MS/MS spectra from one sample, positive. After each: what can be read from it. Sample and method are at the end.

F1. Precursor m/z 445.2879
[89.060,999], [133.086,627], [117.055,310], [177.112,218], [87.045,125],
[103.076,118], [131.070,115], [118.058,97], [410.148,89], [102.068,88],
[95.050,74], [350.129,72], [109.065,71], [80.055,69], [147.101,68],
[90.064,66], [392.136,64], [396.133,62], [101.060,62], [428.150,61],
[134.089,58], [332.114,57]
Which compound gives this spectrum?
Low-mass fragments fit 133.086 C6H13O3+, 131.070 C6H11O3+, 117.055 C5H9O3+, 109.065 C7H9O+, 103.076 C5H11O2+, 101.060 C5H9O2+, 95.050 C6H7O+, 89.060 C4H9O2+, 87.045 C4H7O2+. Possible markers: 133.086 (polyethylene glycol unit), 89.060 (polyethylene glycol unit). Formula: undetermined. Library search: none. Observed at 6.1 min.

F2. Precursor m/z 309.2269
[117.091,999] C6H13O2+, [175.133,180] C9H19O3+, [231.101,101], [203.106,100], [309.225,99] C15H33O6+ (precursor),
[291.126,97], [189.091,90], [249.113,79], [263.128,72], [245.117,68],
[217.085,68], [277.110,59], [117.055,58] C5H9O3+, [99.081,58] C6H11O+, [161.096,56] C11H13O+,
[175.075,54], [217.121,51], [247.096,51], [115.076,48] C6H11O2+, [185.096,48],
[159.117,44] C12H15+, [157.101,44] C12H13+
What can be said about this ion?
[M+H]+ of C15H32O6; a weak lead is PPG (5), CC(O)COC(C)COC(C)COC(C)COC(C)CO or something close to it. (p = 0.55). Observed at 6.1 min.

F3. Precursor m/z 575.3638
[89.060,999] C4H9O2+, [133.086,701] C6H13O3+, [99.081,320] C6H11O+, [557.192,178], [177.112,177] C8H17O4+,
[87.045,170] C4H7O2+, [81.070,126] C6H9+, [143.107,119] C8H15O2+, [239.148,85], [187.132,74] C10H19O3+,
[543.189,74], [109.065,74] C7H9O+, [95.050,64] C6H7O+, [131.071,51] C6H11O3+, [133.065,43] C9H9O+,
[153.055,43] C8H9O3+, [111.044,42] C6H7O2+, [155.071,42] C8H11O3+, [119.086,42] C9H11+, [83.050,41] C5H7O+,
[121.065,41] C8H9O+, [99.045,40] C5H7O2+
What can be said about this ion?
Ion C26H55O13+, likely [M+H]+ of C26H54O13; structure open. Class: Organooxygen compounds. (p = 0.77). Observed at 6.1 min.
Possible structures for C26H54O13 [M+H]+ (probability): CCC(CO)(COCCOCCOCCOCCOCCO)COCCOCCOCCOCCOCCO (in silico) 0.11; not listed 0.89

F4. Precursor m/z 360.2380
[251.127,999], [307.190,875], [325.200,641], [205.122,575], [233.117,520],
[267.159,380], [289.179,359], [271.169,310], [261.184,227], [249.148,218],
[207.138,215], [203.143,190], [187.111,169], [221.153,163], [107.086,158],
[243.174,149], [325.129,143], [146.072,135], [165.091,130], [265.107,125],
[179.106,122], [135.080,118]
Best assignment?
Ion C18H34NO6+, likely [M+NH4]+ of C18H30O6; structure open. Observed at 6.1 min.

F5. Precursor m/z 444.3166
[89.060,999] C4H9O2+, [103.076,526] C5H11O2+, [147.101,466] C7H15O3+, [133.086,344] C6H13O3+, [409.163,172],
[191.130,144] C12H17NO+•, [117.055,142] C5H9O3+, [101.060,137] C5H9O2+, [349.139,133], [427.308,128],
[331.126,122], [377.135,116], [161.117,115] C8H17O3+, [205.147,106] C13H19NO+•, [381.168,105],
[395.147,104], [303.131,100], [363.155,100], [87.045,85] C4H7O2+, [391.188,84],
[289.114,82], [391.150,80]
Which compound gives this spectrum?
Tentative composition C20H46NO9+. Class: Organooxygen compounds. (p = 0.57). Observed at 6.1 min.

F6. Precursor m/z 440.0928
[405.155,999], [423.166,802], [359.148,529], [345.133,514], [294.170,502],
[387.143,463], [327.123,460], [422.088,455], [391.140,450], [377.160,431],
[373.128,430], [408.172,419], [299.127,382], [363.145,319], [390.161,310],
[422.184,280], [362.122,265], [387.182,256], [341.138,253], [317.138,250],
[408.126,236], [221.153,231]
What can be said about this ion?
Formula: undetermined. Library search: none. Observed at 6.1 min.

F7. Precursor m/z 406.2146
[406.214,999] C23H33ClNO3+ (precursor), [216.174,185] C15H22N+, [388.206,117] C23H31ClNO2+ loss of H2O, [152.071,47] C8H10NO2+, [308.177,39] C21H24O2+•,
[127.031,39] C7H8Cl+, [91.055,36] C7H7+, [126.055,26] C6H8NO2+, [234.149,22] C14H20NO2+, [166.086,17] C9H12NO2+,
[244.169,15] C16H22NO+, [216.139,14] C14H18NO+, [119.086,14] C9H11+, [93.070,13] C7H9+, [376.204,13] C22H31ClNO2+ loss of CH2O,
[370.235,11], [352.226,11], [150.091,10] C9H12NO+, [81.070,10] C6H9+, [358.193,10] C22H29ClNO+ loss of CH4O2,
[79.055,9] C6H7+, [339.107,9]
What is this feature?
[M+H]+ of C23H32ClNO3; a weak lead is halichlorine, CC1C=CC(O)C=C(Cl)CCOC(=O)C2=CCC3CCCC4(CCCC14)N3C2 or something close to it. (p = 0.51). Observed at 6.2 min.
Possible structures for C23H32ClNO3 [M+H]+ (probability): halichlorine, CC1C=CC(O)C=C(Cl)CCOC(=O)C2=CCC3CCCC4(CCCC14)N3C2 0.27; not listed 0.73

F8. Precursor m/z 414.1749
[379.138,999], [397.149,672] C19H25O9+ loss of NH3, [379.176,575], [319.117,568] C17H19O6+ loss of C2H9NO3, [365.123,539] C18H21O8+ loss of CH7NO,
[333.133,521], [347.112,512], [351.144,507], [115.076,464] C6H11O2+, [301.107,432] C17H17O5+,
[361.165,426], [337.128,412] C17H21O7+ loss of C2H7NO2, [361.128,407], [414.176,386] C19H28NO9+ (precursor), [273.112,357] C16H17O4+,
[382.150,340] C18H24NO8+ loss of CH4O, [89.060,338] C4H9O2+, [291.123,326] C16H19O5+, [333.170,296], [87.045,294] C4H7O2+,
[259.097,289], [301.143,288]
Identity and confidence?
The ion is C19H28NO9+. (p = 1.00). Observed at 6.2 min.

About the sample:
Organism listed for the study: Microbiota
Acquired on: Q Exactive
Method: Q Exactive
Material: coral reef dissolved organic matter
Title: 190325 TX CU18 MCSMAC MeOH H20 FA
